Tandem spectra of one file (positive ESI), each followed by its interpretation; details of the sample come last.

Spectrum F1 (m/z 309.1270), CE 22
> 33 %: [130.048 [C5H8NO3+]]
8–33 %: [101.070 [C4H9N2O+], 102.053, 125.093, 126.053, 135.008, 136.929, 147.074 [C5H11N2O3+], 154.095, 179.078, 202.088, 208.058 [C10H10NO4+], 223.973, 238.068 [C11H12NO5+ loss of H9NO3], 238.106, 265.118, 273.121, 274.123]
ID: Likely formula C11H20N2O8 ([M+H]+, ion C11H21N2O8+). A better scan would help confirm this. (p = 0.92). Elutes at 774 s.
Candidates for C11H20N2O8 [M+H]+, with the chance of each: NC(=O)CCC(NC1OC(CO)C(O)C(O)C1O)C(=O)O: 0.16; NC(=O)CCC(NC(C=O)C(O)C(O)C(O)CO)C(=O)O (in silico): 0.03; something else: 0.81

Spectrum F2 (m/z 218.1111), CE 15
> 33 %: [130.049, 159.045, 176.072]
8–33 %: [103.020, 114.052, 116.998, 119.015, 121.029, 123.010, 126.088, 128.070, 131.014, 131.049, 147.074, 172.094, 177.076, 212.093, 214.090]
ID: Low-mass fragments fit 130.049 C5H8NO3+. Elutes at 783 s.

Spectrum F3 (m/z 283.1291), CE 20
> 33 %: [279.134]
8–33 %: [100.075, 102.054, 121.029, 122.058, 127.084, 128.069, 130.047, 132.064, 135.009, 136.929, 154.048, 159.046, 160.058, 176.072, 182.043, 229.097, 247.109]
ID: Best ion formula, uncertain: C10H23N2O5S+. A better scan would help confirm this. Elutes at 774 s.

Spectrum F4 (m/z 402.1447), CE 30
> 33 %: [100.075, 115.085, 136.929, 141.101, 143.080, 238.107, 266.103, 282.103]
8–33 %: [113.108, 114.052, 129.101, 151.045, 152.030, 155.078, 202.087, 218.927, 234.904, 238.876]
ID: Low-mass fragments fit 143.080 C6H11N2O2+, 100.075 C5H10NO+. Elutes at 786 s.

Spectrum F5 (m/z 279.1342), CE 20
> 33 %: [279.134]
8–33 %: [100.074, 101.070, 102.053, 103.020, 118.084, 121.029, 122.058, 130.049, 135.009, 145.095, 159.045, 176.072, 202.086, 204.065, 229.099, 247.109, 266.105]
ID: Precursor loses CH4O to 247.109. Low-mass fragments fit 130.049 C5H8NO3+, 102.053 C4H8NO2+, 101.070 C4H9N2O+. Elutes at 786 s.

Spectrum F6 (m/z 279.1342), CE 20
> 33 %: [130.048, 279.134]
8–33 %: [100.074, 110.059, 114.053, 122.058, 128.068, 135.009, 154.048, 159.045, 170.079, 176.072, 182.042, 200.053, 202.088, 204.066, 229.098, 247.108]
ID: Precursor loses CH4O to 247.108. Low-mass fragments fit 130.048 C5H8NO3+, 110.059 C6H8NO+. Elutes at 775 s.

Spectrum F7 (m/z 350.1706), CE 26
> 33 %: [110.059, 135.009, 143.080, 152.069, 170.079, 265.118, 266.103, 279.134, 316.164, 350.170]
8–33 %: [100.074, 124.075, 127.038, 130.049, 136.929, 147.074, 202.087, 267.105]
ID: Low-mass fragments fit 143.080 C6H11N2O2+, 130.049 C5H8NO3+, 124.075 C7H10NO+, 110.059 C6H8NO+. Elutes at 770 s.

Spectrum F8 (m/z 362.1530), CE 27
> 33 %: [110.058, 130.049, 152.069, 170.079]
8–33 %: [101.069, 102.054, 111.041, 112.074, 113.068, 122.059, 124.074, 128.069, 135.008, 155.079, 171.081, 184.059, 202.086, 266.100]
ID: Low-mass fragments fit 130.049 C5H8NO3+, 102.054 C4H8NO2+, 101.069 C4H9N2O+. Elutes at 782 s.

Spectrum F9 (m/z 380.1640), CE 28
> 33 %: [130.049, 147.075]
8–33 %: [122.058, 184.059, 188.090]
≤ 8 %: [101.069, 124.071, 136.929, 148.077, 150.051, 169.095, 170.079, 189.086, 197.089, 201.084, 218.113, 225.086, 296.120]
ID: Low-mass fragments fit 147.075 C5H11N2O3+, 130.049 C5H8NO3+, 101.069 C4H9N2O+. Elutes at 790 s.

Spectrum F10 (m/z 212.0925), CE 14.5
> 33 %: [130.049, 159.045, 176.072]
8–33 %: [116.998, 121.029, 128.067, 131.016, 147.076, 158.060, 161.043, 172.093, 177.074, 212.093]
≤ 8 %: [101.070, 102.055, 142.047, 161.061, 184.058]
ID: Precursor loses 2 H2O to 176.072, 3 H2O to 158.060, C3H9NO2 to 121.029. Low-mass fragments fit 102.055 C4H8NO2+. Candidate ion formulas, none certain: C7H18NO4S+ 0.28. Elutes at 783 s.

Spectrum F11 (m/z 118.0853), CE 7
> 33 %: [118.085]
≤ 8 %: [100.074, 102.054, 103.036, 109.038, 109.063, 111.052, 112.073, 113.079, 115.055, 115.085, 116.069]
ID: The ion is C5H12NO2+. Elutes at 774 s.

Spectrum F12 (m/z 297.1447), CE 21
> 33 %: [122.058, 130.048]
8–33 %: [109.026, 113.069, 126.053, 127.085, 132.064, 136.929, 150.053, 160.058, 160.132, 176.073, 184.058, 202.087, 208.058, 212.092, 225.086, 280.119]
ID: Precursor loses NH3 to 280.119. Low-mass fragments fit 132.064 C5H10NO3+, 130.048 C5H8NO3+. Candidate ion formulas, none certain: C11H25N2O5S+ 0.17. Elutes at 775 s.

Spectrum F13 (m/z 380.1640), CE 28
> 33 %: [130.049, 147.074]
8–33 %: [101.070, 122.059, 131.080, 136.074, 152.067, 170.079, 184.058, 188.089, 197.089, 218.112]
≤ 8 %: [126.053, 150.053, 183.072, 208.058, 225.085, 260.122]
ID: Low-mass fragments fit 147.074 C5H11N2O3+, 131.080 C5H11N2O2+, 130.049 C5H8NO3+, 101.070 C4H9N2O+. Elutes at 782 s.

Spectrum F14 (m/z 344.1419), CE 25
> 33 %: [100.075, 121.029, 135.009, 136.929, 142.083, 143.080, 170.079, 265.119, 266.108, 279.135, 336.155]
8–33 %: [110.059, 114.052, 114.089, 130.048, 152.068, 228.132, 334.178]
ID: Low-mass fragments fit 143.080 C6H11N2O2+, 130.048 C5H8NO3+. Elutes at 783 s.

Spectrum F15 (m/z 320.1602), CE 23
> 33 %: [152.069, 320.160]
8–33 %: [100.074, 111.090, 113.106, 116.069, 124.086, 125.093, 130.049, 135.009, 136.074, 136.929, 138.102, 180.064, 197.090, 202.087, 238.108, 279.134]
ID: Low-mass fragments fit 130.049 C5H8NO3+, 116.069 C5H10NO2+, 113.106 C6H13N2+, 111.090 C6H11N2+. Elutes at 787 s.

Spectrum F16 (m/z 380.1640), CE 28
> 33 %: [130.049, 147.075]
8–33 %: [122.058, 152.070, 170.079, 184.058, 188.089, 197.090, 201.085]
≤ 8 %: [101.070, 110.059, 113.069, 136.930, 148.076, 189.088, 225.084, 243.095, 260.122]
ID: Low-mass fragments fit 152.070 C8H10NO2+, 147.075 C5H11N2O3+, 130.049 C5H8NO3+. Elutes at 769 s.

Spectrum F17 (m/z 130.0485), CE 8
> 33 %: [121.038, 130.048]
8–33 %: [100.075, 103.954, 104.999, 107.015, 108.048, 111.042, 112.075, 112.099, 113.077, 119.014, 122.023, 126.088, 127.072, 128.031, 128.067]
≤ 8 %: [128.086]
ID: Best ion formula, uncertain: C5H8NO3+. Elutes at 767 s.

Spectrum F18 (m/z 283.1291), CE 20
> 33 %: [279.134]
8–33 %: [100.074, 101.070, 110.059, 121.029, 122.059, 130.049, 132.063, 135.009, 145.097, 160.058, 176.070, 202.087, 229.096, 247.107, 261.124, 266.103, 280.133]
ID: Best ion formula, uncertain: C10H23N2O5S+. A better scan would help confirm this. Elutes at 783 s.

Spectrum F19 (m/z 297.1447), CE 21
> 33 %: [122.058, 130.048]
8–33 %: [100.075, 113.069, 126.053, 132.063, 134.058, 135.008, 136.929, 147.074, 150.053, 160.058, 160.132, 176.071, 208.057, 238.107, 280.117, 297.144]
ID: Low-mass fragments fit 147.074 C5H11N2O3+. Elutes at 785 s.

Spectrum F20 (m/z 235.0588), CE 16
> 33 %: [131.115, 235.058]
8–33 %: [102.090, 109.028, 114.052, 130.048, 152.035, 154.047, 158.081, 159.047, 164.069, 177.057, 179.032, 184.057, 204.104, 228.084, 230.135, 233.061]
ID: Low-mass fragments fit 130.048 C5H8NO3+, 109.028 C6H5O2+. Elutes at 773 s.

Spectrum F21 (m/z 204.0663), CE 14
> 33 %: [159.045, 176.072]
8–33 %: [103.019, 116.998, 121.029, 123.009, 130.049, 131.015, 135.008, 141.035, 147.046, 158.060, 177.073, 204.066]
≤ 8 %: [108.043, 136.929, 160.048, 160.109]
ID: Precursor loses CO to 176.072, CH3NO to 159.045, CH2O2 to 158.060. Candidate ion formulas, none certain: C8H14NO3S+ 0.52. Under C8H14NO3S+: fragment formulas: 176.072 C7H14NO2S+, 159.045 C7H11O2S+, 147.046 C6H11O2S+, 141.035 C7H9OS+, 131.015 C5H7O2S+, 130.049 C5H8NO3+, 123.009 C3H7O3S+, 108.043 C6H6NO+. Elutes at 771 s.

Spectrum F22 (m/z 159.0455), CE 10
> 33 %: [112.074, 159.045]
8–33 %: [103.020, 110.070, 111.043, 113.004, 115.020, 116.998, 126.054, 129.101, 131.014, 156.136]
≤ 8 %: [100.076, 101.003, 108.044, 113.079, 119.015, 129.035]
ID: Precursor loses C2H4 to 131.014, C3H6 to 116.998, C2H6O to 113.004, CH4S to 111.043. Low-mass fragments fit 110.070 C5H8N3+. Possible markers: 110.070 (histidine immonium). Elutes at 774 s.

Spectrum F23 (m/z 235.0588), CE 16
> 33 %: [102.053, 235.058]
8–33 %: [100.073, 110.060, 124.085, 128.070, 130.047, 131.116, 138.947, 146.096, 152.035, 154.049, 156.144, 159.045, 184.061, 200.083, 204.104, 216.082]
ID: Low-mass fragments fit 154.049 C7H8NO3+, 124.085 C6H10N3+. Elutes at 782 s.

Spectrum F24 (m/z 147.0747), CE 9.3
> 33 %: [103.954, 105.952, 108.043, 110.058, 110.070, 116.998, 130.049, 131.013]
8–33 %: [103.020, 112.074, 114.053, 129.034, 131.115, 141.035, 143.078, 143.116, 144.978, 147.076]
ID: Best ion formula, uncertain: C5H11N2O3+. The call may need more than this one scan. Some main peaks are unassigned, so the spectrum may be mixed. Elutes at 767 s.

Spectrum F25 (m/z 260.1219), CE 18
> 33 %: [130.049 [C5H8NO3+], 147.074 [C5H11N2O3+]]
8–33 %: [101.070 [C4H9N2O+], 119.056, 125.068, 130.121 [C7H16NO+], 131.012, 135.009, 144.063, 152.032]
≤ 8 %: [102.054 [C4H8NO2+], 107.060 [C6H7N2+], 159.043, 164.931, 184.058, 194.079, 226.064, 229.100]
ID: Likely formula C10H17N3O5 ([M+H]+, ion C10H18N3O5+). (p = 0.79). Elutes at 782 s.
Candidates for C10H17N3O5 [M+H]+, with the chance of each: CC(=O)NC(C)C(=O)NC(CCC(N)=O)C(=O)O: 0.20; something else: 0.80

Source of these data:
Organism or sample type: Homo sapiens
Mass spectrometer: Agilent 6550 QTOF
Sample: method: HILIC positive mode; material: follicular fluid; fertility status: Control; sample source: Follicular fluid
Project: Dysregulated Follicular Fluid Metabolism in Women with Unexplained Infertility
